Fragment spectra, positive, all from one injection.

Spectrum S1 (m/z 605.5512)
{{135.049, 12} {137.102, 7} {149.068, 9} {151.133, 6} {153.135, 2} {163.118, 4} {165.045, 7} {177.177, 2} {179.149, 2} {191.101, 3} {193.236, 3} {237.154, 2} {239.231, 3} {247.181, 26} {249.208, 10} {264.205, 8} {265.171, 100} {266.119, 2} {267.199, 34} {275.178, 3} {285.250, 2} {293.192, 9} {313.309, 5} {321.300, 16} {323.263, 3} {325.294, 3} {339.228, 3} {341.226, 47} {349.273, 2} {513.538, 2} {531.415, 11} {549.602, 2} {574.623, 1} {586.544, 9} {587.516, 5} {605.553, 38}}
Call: The ion is C39H73O4+. This scan alone may not settle the call. Some main peaks are unassigned, so the spectrum may be mixed. RT 1475 s.

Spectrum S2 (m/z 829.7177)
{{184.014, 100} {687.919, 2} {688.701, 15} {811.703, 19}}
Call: Likely the lipid PE-Cer 46:1;O2 (C48H97N2O6P, [M+H]+). Confidence 0.77. RT 1497 s.
Peak assignments: m/z 688.701 C46H90NO2+

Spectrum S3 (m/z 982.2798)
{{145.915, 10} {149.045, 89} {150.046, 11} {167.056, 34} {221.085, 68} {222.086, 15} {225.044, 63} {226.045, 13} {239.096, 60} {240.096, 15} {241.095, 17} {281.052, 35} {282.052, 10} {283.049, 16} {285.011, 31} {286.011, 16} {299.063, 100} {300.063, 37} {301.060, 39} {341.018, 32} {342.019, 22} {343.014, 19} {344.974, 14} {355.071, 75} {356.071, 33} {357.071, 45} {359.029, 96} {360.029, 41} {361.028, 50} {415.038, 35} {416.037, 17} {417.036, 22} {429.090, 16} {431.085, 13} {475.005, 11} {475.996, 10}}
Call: By mass alone: 149.045 C5H9O5+. RT 1491 s.

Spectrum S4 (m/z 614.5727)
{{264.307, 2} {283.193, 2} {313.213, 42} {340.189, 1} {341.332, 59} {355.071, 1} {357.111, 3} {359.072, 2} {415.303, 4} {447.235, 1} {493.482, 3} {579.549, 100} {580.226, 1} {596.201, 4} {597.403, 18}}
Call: Ion formula probably C37H76NO5+. This scan alone may not settle the call. Some main peaks are unassigned, so the spectrum may be mixed. RT 1468 s.

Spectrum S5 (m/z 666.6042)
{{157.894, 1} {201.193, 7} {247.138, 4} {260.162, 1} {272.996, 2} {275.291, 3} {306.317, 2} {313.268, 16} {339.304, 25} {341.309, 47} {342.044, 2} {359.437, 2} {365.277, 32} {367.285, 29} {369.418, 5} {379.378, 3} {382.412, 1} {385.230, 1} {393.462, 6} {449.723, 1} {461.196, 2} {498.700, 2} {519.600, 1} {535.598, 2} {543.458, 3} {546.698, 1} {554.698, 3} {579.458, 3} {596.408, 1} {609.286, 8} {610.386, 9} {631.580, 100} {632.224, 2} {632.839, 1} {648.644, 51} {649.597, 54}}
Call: Ion formula probably C41H80NO5+. Some main peaks are unassigned, so the spectrum may be mixed. RT 1480 s.

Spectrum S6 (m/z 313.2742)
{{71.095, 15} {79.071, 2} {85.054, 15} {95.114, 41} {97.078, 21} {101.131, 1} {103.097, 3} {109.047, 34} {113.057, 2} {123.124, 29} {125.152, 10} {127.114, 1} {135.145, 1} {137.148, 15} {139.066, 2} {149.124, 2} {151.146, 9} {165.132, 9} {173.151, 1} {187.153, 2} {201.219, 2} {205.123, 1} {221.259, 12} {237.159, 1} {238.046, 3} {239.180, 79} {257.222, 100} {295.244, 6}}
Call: The ion is C19H37O3+. This scan alone may not settle the call. Some main peaks are unassigned, so the spectrum may be mixed. RT 1469 s.

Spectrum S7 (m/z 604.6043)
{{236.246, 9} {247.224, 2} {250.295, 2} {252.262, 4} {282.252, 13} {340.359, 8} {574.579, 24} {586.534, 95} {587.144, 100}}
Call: The ion is C40H78NO2+. This scan alone may not settle the call. Some main peaks are unassigned, so the spectrum may be mixed. RT 1487 s.

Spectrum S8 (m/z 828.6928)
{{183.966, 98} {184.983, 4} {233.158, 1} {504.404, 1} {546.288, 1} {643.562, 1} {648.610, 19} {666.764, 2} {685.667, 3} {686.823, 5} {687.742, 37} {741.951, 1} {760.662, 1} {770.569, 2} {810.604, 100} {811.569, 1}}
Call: Ion formula probably C48H94NO9+. This scan alone may not settle the call. Some main peaks are unassigned, so the spectrum may be mixed. RT 1466 s.

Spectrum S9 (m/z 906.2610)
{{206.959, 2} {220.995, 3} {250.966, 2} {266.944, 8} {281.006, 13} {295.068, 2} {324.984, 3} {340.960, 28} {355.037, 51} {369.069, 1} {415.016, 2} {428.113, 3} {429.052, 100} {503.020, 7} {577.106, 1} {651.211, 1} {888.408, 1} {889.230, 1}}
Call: Reads as siloxane background ion. This scan alone may not settle the call. Confidence 0.93. RT 1459 s.

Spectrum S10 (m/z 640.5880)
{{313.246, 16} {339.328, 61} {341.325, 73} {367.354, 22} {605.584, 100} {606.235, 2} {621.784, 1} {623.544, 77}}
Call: Ion formula probably C39H78NO5+. Some main peaks are unassigned, so the spectrum may be mixed. RT 1471 s.

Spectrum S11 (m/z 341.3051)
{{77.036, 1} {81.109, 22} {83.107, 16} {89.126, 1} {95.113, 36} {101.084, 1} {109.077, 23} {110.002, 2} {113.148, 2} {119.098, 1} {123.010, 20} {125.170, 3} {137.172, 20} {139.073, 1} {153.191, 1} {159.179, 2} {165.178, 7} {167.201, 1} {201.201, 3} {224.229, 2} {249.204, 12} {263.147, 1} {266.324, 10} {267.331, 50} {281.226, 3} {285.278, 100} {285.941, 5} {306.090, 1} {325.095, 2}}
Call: The ion is C21H41O3+. This scan alone may not settle the call. Some main peaks are unassigned, so the spectrum may be mixed. RT 1472 s.

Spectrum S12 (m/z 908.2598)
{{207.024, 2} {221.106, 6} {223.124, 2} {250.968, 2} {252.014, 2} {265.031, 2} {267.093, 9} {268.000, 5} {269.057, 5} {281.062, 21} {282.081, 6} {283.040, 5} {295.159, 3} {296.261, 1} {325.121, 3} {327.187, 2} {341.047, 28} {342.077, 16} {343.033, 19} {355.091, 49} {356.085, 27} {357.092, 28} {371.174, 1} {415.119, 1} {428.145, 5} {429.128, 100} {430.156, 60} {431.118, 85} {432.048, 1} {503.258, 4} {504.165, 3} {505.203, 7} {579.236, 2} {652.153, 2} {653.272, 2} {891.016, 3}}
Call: Reads as siloxane background ion. This scan alone may not settle the call. Confidence 0.93. RT 1459 s.

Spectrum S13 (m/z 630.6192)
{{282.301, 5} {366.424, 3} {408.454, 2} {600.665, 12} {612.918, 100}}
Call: Reads as inorganic or metal-containing ion. Confidence 0.80. RT 1482 s.

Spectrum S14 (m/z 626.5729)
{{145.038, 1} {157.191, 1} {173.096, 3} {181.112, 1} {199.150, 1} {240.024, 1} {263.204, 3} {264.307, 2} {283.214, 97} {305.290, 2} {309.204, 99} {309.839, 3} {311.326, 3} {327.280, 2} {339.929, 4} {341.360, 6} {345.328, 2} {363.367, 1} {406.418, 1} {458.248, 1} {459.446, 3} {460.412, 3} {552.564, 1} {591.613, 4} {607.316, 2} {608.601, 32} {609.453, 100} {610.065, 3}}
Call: Ion formula probably C38H76NO5+. This scan alone may not settle the call. RT 1458 s.

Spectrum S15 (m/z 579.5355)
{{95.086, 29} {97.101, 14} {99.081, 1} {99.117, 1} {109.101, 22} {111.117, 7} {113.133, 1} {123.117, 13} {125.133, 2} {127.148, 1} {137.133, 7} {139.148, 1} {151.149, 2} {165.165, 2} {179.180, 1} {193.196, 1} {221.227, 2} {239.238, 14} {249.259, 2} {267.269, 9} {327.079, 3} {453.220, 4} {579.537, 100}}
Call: Ion formula probably C37H71O4+. RT 1468 s.
Peak assignments: m/z 579.537 precursor; m/z 267.269 C18H35O+; m/z 249.259 C18H33+; m/z 239.238 C16H31O+; m/z 221.227 C16H29+; m/z 165.165 C12H21+; m/z 151.149 C11H19+; m/z 137.133 C10H17+; m/z 125.133 C9H17+; m/z 123.117 C9H15+; m/z 111.117 C8H15+; m/z 109.101 C8H13+; m/z 97.101 C7H13+; m/z 95.086 C7H11+

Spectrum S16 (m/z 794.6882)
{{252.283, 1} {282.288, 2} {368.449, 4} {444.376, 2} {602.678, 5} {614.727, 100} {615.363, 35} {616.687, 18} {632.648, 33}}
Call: The ion is C48H92NO7+. This scan alone may not settle the call. Some main peaks are unassigned, so the spectrum may be mixed. RT 1484 s.

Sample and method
Source: Homo sapiens
Mass spectrometer: LTQ Orbitrap Velos
Study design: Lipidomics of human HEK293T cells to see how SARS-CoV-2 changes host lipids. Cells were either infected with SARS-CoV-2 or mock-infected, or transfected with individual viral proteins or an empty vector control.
Preparation in this study: Bligh-Dyer chloroform/methanol/water extraction with internal standards; reverse-phase CSH C18 LC-MS/MS on Velos Orbitrap, positive mode, 34 min gradient.
Material: cells
Treatment: mock infection
Strain: HEK293T-ACE2
Project: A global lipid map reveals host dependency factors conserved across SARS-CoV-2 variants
